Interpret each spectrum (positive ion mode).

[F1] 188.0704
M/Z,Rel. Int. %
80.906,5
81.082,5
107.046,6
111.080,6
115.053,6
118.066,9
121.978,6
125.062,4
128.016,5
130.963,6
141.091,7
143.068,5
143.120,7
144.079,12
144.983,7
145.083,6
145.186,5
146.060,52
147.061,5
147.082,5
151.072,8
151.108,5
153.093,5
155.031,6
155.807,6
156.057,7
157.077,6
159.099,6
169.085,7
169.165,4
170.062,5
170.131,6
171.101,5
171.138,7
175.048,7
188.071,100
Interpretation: The ion is C11H10NO2+. RT 1.0 min.

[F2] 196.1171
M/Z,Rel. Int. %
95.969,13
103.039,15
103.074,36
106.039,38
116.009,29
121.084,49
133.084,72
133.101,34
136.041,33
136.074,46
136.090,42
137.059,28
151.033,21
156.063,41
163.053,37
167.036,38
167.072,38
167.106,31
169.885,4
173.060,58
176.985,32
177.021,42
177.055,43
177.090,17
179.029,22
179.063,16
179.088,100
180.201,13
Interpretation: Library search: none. No formula scored well. Mass differences fit C2H5NO2 to 121.084. By mass alone: 133.101 C10H13+, 106.039 C5H4N3+. RT 1.2 min.

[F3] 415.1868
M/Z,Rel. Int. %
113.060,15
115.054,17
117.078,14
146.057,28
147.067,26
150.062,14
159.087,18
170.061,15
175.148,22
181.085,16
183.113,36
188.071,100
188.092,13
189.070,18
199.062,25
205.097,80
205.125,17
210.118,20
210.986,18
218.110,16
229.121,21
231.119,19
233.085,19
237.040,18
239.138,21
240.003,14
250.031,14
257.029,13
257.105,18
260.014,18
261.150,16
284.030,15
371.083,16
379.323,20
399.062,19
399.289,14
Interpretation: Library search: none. No formula scored well. By mass alone: 115.054 C9H7+, 113.060 C6H9O2+. RT 1.3 min.

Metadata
Source: Homo sapiens
MS platform: maXis
Preparation in this study: Swabs of body sites and surfboard extracted; C18 reversed-phase LC-MS in positive mode on a maXis QTOF.
Method: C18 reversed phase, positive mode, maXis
Material: skin swab: Nose
Data set: Surferbiome Ireland
